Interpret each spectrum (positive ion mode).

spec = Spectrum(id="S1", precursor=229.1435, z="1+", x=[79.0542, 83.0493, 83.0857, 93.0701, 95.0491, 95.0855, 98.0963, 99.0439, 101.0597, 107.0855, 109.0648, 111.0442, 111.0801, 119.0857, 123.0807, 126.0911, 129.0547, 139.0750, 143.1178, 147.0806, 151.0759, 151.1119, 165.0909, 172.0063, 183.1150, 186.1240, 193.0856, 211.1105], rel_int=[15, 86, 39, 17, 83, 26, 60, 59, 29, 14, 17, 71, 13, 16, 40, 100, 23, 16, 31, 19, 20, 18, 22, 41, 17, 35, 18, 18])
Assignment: Likely formula C12H20O4 ([M+H]+, ion C12H21O4+). RT 2.0 min.
Peak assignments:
- m/z 79.0542 C6H7+ (loss of C6H14O4)
- m/z 83.0493 C5H7O+ (loss of C7H14O3)
- m/z 83.0857 C6H11+ (loss of C6H10O4)
- m/z 93.0701 C7H9+ (loss of C5H12O4)
- m/z 95.0491 C6H7O+ (loss of C6H14O3)
- m/z 95.0855 C7H11+ (loss of C5H10O4)
- m/z 99.0439 C5H7O2+ (loss of C7H14O2)
- m/z 101.0597 C5H9O2+ (loss of C7H12O2)
- m/z 107.0855 C8H11+ (loss of C4H10O4)
- m/z 109.0648 C7H9O+ (loss of C5H12O3)
- m/z 111.0442 C6H7O2+ (loss of C6H14O2)
- m/z 111.0801 C7H11O+ (loss of C5H10O3)
- m/z 119.0857 C9H11+ (loss of C3H10O4)
- m/z 123.0807 C8H11O+ (loss of C4H10O3)
- m/z 129.0547 C6H9O3+ (loss of C6H12O)
- m/z 139.0750 C8H11O2+ (loss of C4H10O2)
- m/z 147.0806 C10H11O+ (loss of C2H10O3)
- m/z 151.0759 C9H11O2+ (loss of C3H10O2)
- m/z 151.1119 C10H15O+ (loss of C2H6O3)
- m/z 165.0909 C10H13O2+ (loss of C2H8O2)

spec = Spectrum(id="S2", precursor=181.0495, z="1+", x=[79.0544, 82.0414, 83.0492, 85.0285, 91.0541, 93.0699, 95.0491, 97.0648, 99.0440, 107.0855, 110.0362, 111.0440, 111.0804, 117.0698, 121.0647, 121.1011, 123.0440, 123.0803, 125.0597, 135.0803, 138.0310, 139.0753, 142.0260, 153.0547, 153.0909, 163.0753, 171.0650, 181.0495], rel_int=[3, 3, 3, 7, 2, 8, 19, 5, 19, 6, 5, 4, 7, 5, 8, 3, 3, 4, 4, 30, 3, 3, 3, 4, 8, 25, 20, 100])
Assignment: Composition C9H9O4+; not identified further. RT 2.0 min.

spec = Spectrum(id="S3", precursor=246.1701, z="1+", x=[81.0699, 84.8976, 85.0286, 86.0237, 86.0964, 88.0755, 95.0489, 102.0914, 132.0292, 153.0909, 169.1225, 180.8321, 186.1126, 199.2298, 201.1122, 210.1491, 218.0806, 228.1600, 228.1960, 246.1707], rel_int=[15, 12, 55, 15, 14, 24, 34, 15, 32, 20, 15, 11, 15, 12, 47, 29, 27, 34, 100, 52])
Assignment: Best ion formula, uncertain: C12H24NO4+. RT 2.0 min.
Peak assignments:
- m/z 81.0699 C6H9+ (loss of C6H15NO4)
- m/z 85.0286 C4H5O2+ (loss of C8H19NO2)
- m/z 86.0237 C3H4NO2+ (loss of C9H20O2)
- m/z 86.0964 C5H12N+ (loss of C7H12O4)
- m/z 88.0755 C4H10NO+ (loss of C8H14O3)
- m/z 95.0489 C6H7O+ (loss of C6H17NO3)
- m/z 102.0914 C5H12NO+ (loss of C7H12O3)
- m/z 132.0292 C4H6NO4+ (loss of C8H18)
- m/z 153.0909 C9H13O2+ (loss of C3H11NO2)
- m/z 169.1225 C10H17O2+ (loss of C2H7NO2)
- m/z 186.1126 C9H16NO3+ (loss of C3H8O)
- m/z 201.1122 C10H17O4+ (loss of C2H7N)
- m/z 210.1491 C12H20NO2+ (loss of 2 H2O)
- m/z 228.1600 C12H22NO3+ (loss of H2O)
- m/z 246.1707 C12H24NO4+ (precursor)

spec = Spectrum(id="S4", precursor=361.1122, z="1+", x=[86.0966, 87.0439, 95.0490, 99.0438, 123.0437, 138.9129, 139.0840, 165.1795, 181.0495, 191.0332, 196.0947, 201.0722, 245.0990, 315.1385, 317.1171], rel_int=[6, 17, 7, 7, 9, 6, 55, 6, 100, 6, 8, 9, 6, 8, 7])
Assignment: Likely formula C15H20O10 ([M+H]+, ion C15H21O10+). RT 2.0 min.
Peak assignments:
- m/z 87.0439 C4H7O2+
- m/z 95.0490 C6H7O+
- m/z 99.0438 C5H7O2+
- m/z 123.0437 C7H7O2+
- m/z 181.0495 C9H9O4+ (loss of C6H12O6)
- m/z 191.0332 C10H7O4+ (loss of C5H14O6)
Ranked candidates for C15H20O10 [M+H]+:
- syringoylglucose, COc1cc(C(=O)C(=O)C(O)C(O)C(O)C(O)CO)cc(OC)c1O (0.30)
- COc1cc(C(=O)OCC2OC(O)C(O)C(O)C2O)cc(OC)c1O (0.10)
- COc1cc(C(=O)C2(O)OC(CO)C(O)C(O)C2O)cc(OC)c1O (0.04)
- Benzoic acid + 1O, 2MeO, O-Hex, COc1cc(C(=O)OC2OC(CO)C(O)C(O)C2O)cc(OC)c1O (0.04)
- COc1cc(C(=O)OC2C(O)OC(CO)C(O)C2O)cc(OC)c1O (0.04)
- none of these (0.48)

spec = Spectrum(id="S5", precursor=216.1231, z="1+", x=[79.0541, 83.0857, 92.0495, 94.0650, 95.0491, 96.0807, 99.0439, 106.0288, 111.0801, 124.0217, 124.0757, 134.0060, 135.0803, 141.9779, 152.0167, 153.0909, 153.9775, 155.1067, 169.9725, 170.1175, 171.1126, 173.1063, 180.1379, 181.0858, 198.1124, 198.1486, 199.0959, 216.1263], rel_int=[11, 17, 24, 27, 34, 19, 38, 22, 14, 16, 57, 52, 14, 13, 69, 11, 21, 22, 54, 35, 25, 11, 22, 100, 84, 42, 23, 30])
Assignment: Best ion formula, uncertain: C10H18NO4+. RT 2.1 min.
Peak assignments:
- m/z 79.0541 C6H7+ (loss of C4H11NO4)
- m/z 83.0857 C6H11+ (loss of C4H7NO4)
- m/z 92.0495 C6H6N+ (loss of C4H12O4)
- m/z 94.0650 C6H8N+ (loss of C4H10O4)
- m/z 95.0491 C6H7O+ (loss of C4H11NO3)
- m/z 96.0807 C6H10N+ (loss of C4H8O4)
- m/z 99.0439 C5H7O2+ (loss of C5H11NO2)
- m/z 106.0288 C6H4NO+ (loss of C4H14O3)
- m/z 111.0801 C7H11O+ (loss of C3H7NO3)
- m/z 124.0757 C7H10NO+ (loss of C3H8O3)
- m/z 135.0803 C9H11O+ (loss of CH7NO3)
- m/z 153.0909 C9H13O2+ (loss of CH5NO2)
- m/z 155.1067 C9H15O2+ (loss of CH3NO2)
- m/z 170.1175 C9H16NO2+ (loss of CH2O2)
- m/z 181.0858 C10H13O3+ (loss of H2O + NH3)
- m/z 198.1124 C10H16NO3+ (loss of H2O)
- m/z 199.0959 C10H15O4+ (loss of NH3)

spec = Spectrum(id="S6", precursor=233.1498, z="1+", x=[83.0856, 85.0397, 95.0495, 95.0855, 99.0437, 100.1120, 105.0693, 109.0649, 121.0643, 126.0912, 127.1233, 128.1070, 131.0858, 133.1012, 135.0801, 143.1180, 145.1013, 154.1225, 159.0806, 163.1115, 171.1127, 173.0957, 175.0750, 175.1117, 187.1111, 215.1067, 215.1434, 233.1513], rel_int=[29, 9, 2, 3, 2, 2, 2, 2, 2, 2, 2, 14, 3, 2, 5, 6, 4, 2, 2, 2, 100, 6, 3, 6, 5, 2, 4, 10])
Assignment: Tentatively 2-hydroxyethyl N-(6-formamidohexyl)carbamate, O=CNCCCCCCNC(=O)OCCO (C10H20N2O4, [M+H]+). Likely class: Carboxylic acids and derivatives. RT 2.1 min.
Peak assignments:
- m/z 83.0856 C6H11+ (loss of C4H10N2O4)
- m/z 85.0397 C3H5N2O+ (loss of C7H16O3)
- m/z 128.1070 C7H14NO+ (loss of C3H7NO3)
- m/z 135.0801 C9H11O+ (loss of CH10N2O3)
- m/z 143.1180 C7H15N2O+ (loss of C3H6O3)
- m/z 171.1127 C8H15N2O2+ (loss of C2H6O2)
- m/z 233.1513 C10H21N2O4+ (precursor)
Ranked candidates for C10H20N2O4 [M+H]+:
- 2-hydroxyethyl N-(6-formamidohexyl)carbamate, O=CNCCCCCCNC(=O)OCCO (0.52)
- none of these (0.48)

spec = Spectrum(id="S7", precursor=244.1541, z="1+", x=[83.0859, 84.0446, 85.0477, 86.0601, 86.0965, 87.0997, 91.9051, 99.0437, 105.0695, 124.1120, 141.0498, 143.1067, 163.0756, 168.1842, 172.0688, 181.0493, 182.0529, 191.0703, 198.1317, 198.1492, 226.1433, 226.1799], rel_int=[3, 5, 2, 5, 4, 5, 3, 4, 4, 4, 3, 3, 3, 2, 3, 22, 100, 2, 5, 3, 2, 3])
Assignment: Composition C12H22NO4+; not identified further. This ion alone may not settle the call. Much of the strong signal is not assigned to this ion. RT 2.1 min.

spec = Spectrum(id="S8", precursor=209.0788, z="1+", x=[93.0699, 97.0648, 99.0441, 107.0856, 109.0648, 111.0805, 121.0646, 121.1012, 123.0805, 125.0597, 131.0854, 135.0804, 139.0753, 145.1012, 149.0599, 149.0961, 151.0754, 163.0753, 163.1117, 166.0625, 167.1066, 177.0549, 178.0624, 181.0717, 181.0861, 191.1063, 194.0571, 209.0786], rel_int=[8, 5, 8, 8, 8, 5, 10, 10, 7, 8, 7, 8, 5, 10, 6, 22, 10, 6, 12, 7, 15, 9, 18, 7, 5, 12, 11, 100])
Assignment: Low-mass fragments fit 131.0854 C10H11+, 125.0597 C7H9O2+, 123.0805 C8H11O+, 121.0646 C8H9O+, 111.0805 C7H11O+, 109.0648 C7H9O+, 107.0856 C8H11+, 99.0441 C5H7O2+, 97.0648 C6H9O+, 93.0699 C7H9+. Formula: undetermined. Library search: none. RT 2.1 min.

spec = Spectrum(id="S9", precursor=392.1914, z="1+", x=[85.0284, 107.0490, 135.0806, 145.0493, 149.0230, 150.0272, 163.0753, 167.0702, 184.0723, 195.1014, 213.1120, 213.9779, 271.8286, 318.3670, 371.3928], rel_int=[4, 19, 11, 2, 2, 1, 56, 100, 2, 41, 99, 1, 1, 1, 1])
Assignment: [M+NH4]+ of C17H26O9; a weak lead is Dihydrosyringin, COc1cc(CCCO)cc(OC)c1OC1OC(CO)C(O)C(O)C1O or something close to it. Likely class: Organooxygen compounds. RT 2.1 min.
Peak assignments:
- m/z 85.0284 C4H5O2+
- m/z 107.0490 C7H7O+
- m/z 135.0806 C9H11O+
- m/z 163.0753 C10H11O2+
- m/z 167.0702 C9H11O3+
- m/z 195.1014 C11H15O3+ (loss of C6H15NO6)
- m/z 213.1120 C11H17O4+ (loss of C6H13NO5)
Ranked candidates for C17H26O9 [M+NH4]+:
- Dihydrosyringin, COc1cc(CCCO)cc(OC)c1OC1OC(CO)C(O)C(O)C1O (0.61)
- none of these (0.39)

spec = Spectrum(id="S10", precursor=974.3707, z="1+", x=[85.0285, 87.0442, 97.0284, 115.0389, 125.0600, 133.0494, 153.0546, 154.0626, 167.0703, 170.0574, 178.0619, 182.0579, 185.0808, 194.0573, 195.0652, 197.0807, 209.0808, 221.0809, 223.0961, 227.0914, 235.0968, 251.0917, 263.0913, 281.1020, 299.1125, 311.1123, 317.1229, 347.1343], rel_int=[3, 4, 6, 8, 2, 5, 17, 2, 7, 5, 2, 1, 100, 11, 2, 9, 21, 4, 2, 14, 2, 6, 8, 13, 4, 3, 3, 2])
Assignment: Best ion formula, uncertain: C40H64NO26+. RT 2.2 min.
Peak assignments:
- m/z 87.0442 C4H7O2+
- m/z 97.0284 C5H5O2+
- m/z 115.0389 C5H7O3+
- m/z 133.0494 C5H9O4+
- m/z 153.0546 C8H9O3+
- m/z 167.0703 C9H11O3+
- m/z 185.0808 C9H13O4+
- m/z 194.0573 C10H10O4+•
- m/z 197.0807 C10H13O4+
- m/z 209.0808 C11H13O4+
- m/z 227.0914 C11H15O5+
- m/z 251.0917 C13H15O5+
- m/z 263.0913 C14H15O5+
- m/z 281.1020 C14H17O6+

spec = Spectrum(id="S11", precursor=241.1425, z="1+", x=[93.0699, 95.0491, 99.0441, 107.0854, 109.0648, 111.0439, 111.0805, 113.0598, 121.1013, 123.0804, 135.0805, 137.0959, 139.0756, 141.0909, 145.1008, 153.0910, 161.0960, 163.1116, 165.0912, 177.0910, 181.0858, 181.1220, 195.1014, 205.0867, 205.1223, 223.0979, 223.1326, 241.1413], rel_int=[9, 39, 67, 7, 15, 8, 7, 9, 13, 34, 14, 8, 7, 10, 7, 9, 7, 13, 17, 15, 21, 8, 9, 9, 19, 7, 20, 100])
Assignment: Mass differences fit H2O to 223.1326, 2 H2O to 205.1223, C2H6O to 195.1014, C2H4O2 to 181.1220. Low-mass fragments fit 165.0912 C10H13O2+, 163.1116 C11H15O+, 153.0910 C9H13O2+, 141.0909 C8H13O2+, 139.0756 C8H11O2+, 137.0959 C9H13O+, 135.0805 C9H11O+, 123.0804 C8H11O+, 121.1013 C9H13+, 113.0598 C6H9O2+, 111.0805 C7H11O+, 111.0439 C6H7O2+, 109.0648 C7H9O+, 107.0854 C8H11+, 99.0441 C5H7O2+, 95.0491 C6H7O+, 93.0699 C7H9+. Formula: undetermined. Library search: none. RT 2.2 min.

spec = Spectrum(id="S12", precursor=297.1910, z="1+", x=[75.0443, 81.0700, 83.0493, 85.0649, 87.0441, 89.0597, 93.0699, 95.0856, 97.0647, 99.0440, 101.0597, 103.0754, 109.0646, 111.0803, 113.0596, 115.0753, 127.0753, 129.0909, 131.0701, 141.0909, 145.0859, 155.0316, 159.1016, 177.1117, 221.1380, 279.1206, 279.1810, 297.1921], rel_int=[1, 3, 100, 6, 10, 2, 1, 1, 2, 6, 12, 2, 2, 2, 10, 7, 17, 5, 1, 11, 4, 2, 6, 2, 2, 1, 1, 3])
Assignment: Best ion formula, uncertain: C13H29O7+. RT 2.3 min.
Peak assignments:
- m/z 83.0493 C5H7O+
- m/z 85.0649 C5H9O+
- m/z 87.0441 C4H7O2+
- m/z 99.0440 C5H7O2+ (loss of C8H22O5)
- m/z 101.0597 C5H9O2+ (loss of C8H20O5)
- m/z 113.0596 C6H9O2+ (loss of C7H20O5)
- m/z 115.0753 C6H11O2+ (loss of C7H18O5)
- m/z 127.0753 C7H11O2+ (loss of C6H18O5)
- m/z 129.0909 C7H13O2+ (loss of C6H16O5)
- m/z 141.0909 C8H13O2+ (loss of C5H16O5)
- m/z 145.0859 C7H13O3+ (loss of C6H16O4)
- m/z 159.1016 C8H15O3+ (loss of C5H14O4)
- m/z 297.1921 C13H29O7+ (precursor)

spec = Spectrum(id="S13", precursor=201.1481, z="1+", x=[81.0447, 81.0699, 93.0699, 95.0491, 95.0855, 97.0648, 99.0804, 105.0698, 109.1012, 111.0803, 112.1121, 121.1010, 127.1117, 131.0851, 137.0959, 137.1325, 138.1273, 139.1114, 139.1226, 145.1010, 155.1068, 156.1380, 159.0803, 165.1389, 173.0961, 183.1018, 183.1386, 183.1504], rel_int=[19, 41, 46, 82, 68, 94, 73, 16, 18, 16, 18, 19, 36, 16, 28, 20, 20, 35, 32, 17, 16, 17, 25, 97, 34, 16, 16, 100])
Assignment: Likely formula C11H20O3 ([M+H]+, ion C11H21O3+). RT 2.3 min.
Peak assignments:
- m/z 81.0699 C6H9+ (loss of C5H12O3)
- m/z 93.0699 C7H9+ (loss of C4H12O3)
- m/z 95.0491 C6H7O+ (loss of C5H14O2)
- m/z 95.0855 C7H11+ (loss of C4H10O3)
- m/z 97.0648 C6H9O+ (loss of C5H12O2)
- m/z 99.0804 C6H11O+ (loss of C5H10O2)
- m/z 105.0698 C8H9+ (loss of C3H12O3)
- m/z 109.1012 C8H13+ (loss of C3H8O3)
- m/z 111.0803 C7H11O+ (loss of C4H10O2)
- m/z 121.1010 C9H13+ (loss of C2H8O3)
- m/z 127.1117 C8H15O+ (loss of C3H6O2)
- m/z 131.0851 C10H11+ (loss of CH10O3)
- m/z 137.0959 C9H13O+ (loss of C2H8O2)
- m/z 137.1325 C10H17+ (loss of CH2O2 + H2O)
- m/z 139.1114 C9H15O+ (loss of C2H6O2)
- m/z 155.1068 C9H15O2+ (loss of C2H6O)
- m/z 183.1386 C11H19O2+ (loss of H2O)

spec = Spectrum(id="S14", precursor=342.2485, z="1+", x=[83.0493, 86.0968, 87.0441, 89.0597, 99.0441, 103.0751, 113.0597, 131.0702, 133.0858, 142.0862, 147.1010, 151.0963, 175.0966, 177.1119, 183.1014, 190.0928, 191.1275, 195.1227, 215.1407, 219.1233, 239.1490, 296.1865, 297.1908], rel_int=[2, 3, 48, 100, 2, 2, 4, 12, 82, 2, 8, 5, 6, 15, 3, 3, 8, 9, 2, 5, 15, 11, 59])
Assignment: Likely formula C15H32O7 ([M+NH4]+, ion C15H36NO7+). RT 2.3 min.
Peak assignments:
- m/z 87.0441 C4H7O2+
- m/z 89.0597 C4H9O2+
- m/z 113.0597 C6H9O2+
- m/z 131.0702 C6H11O3+
- m/z 133.0858 C6H13O3+
- m/z 147.1010 C7H15O3+ (loss of C8H21NO4)
- m/z 151.0963 C6H15O4+ (loss of C9H21NO3)
- m/z 175.0966 C8H15O4+ (loss of C7H21NO3)
- m/z 177.1119 C8H17O4+ (loss of C7H19NO3)
- m/z 195.1227 C8H19O5+ (loss of C7H17NO2)
- m/z 239.1490 C10H23O6+ (loss of C5H13NO)
- m/z 297.1908 C13H29O7+ (loss of C2H7N)

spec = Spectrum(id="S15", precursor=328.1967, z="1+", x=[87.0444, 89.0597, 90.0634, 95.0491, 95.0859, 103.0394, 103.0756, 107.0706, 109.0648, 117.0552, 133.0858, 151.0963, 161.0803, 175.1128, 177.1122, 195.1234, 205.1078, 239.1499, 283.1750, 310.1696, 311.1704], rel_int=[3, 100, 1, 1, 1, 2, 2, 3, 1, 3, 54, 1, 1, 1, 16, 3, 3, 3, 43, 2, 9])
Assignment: Likely O=COCCOCCOCCOCCOCCOCCO (C13H26O8, [M+NH4]+). RT 2.4 min.
Peak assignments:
- m/z 89.0597 C4H9O2+ (*CCOCCO)
- m/z 133.0858 C6H13O3+ (*CCOCCOCCO)
- m/z 177.1122 C8H17O4+ (*CCOCCOCCOCCO)
- m/z 283.1750 C12H27O7+ (loss of CH3NO)
- m/z 311.1704 C13H27O8+ (loss of NH3)
Ranked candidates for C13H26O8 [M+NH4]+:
- O=COCCOCCOCCOCCOCCOCCO (0.73)
- none of these (0.27)

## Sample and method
Source given for the study: Homo sapiens
MS platform: Q Exactive
Sample: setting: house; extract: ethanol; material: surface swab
Study: Homechem LCMS data
MassIVE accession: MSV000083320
